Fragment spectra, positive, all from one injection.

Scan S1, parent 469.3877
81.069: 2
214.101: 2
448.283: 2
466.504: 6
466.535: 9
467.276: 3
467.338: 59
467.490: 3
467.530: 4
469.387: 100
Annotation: Tentative composition C26H54NaO5+. Another ion of the same compound would help confirm this. Elutes at 514 s.

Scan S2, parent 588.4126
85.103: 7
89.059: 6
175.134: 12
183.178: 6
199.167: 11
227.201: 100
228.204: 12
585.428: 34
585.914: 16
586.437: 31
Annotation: Tentative composition C31H58NO9+. This scan alone may not settle the call. Confidence 0.74. Elutes at 517 s.
Annotated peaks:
175.134 C9H19O3+
227.201 C14H27O2+

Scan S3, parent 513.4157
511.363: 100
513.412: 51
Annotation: Tentative composition C28H58NaO6+. Another ion of the same compound would help confirm this. Much of the strong signal is not assigned to this ion. Elutes at 513 s.

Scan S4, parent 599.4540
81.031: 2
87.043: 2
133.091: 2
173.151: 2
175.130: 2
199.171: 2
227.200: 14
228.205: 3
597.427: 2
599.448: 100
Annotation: Tentative composition C34H63O8+. This scan alone may not settle the call. Confidence 0.77. Elutes at 518 s.
Annotated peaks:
87.043 C4H7O2+
227.200 C14H27O2+
599.448 precursor

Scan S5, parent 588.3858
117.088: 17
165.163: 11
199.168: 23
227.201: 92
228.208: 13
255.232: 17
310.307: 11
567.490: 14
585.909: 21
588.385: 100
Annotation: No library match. No confident formula. Low-mass fragments fit 165.163 C12H21+. Elutes at 519 s.

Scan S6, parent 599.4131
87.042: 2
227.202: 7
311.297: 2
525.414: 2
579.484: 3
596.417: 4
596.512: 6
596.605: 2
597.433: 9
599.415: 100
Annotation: Tentative composition C33H59O9+. This scan alone may not settle the call. Elutes at 512 s.

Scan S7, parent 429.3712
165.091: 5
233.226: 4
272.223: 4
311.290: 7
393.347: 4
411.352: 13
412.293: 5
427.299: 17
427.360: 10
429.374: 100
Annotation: Tentative composition C29H49O2+. This scan alone may not settle the call. Elutes at 515 s.

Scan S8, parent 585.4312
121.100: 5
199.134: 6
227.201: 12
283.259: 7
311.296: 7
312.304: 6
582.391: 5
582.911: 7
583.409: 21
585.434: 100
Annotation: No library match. No confident formula. Low-mass fragments fit 121.100 C9H13+. Elutes at 513 s.

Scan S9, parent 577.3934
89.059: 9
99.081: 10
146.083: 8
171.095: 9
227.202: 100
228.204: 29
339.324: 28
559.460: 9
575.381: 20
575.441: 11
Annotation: Tentative composition C30H57O10+. This scan alone may not settle the call. Elutes at 518 s.

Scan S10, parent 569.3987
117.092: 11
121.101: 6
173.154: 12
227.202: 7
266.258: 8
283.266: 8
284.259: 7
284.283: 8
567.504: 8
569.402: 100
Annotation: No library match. No confident formula. Low-mass fragments fit 173.154 C10H21O2+, 121.101 C9H13+, 117.092 C6H13O2+. Elutes at 512 s.

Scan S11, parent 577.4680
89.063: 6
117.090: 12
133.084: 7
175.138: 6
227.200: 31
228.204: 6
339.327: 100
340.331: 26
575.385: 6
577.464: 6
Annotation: Tentative composition C32H65O8+. This scan alone may not settle the call. Confidence 0.81. Elutes at 519 s.
Candidates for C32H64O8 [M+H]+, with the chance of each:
CCCCCCCCCCCCCCCCCC(=O)OCCCCOCCOCCOCCOCCOCCO: 0.10
CCCCCCCCC=CCCCCCCCCOCCOCCOCCOCCOCCOCCOCCO: 0.03
other: 0.87
Annotated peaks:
117.090 C6H13O2+
227.200 C14H27O2+
339.327 C22H43O2+
577.464 precursor

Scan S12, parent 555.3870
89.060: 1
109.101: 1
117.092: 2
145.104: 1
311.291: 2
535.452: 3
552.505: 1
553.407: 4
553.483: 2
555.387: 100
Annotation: The ion is C29H56NaO8+. Another ion of the same compound would help confirm this. Elutes at 511 s.

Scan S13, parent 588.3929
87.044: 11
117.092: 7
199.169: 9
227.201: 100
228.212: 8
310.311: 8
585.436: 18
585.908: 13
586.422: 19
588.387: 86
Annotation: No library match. No confident formula. Low-mass fragments fit 117.092 C6H13O2+, 87.044 C4H7O2+. Elutes at 518 s.

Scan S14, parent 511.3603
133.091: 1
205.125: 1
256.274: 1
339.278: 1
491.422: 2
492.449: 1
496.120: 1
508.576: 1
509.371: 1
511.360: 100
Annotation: Tentative composition C27H52NaO7+. Another ion of the same compound would help confirm this. Elutes at 511 s.

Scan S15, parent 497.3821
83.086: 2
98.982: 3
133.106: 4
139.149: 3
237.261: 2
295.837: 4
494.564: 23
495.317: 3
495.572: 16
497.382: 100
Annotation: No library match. No confident formula. Low-mass fragments fit 139.149 C10H19+, 83.086 C6H11+. Elutes at 519 s.

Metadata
Organism: Homo sapiens
Instrument: maXis
Preparation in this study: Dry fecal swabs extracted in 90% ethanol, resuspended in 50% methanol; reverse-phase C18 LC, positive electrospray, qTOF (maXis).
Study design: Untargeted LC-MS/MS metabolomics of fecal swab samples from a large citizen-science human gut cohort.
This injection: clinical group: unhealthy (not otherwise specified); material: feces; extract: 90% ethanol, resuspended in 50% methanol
Data set: AmericanGut3K dataset
Accession: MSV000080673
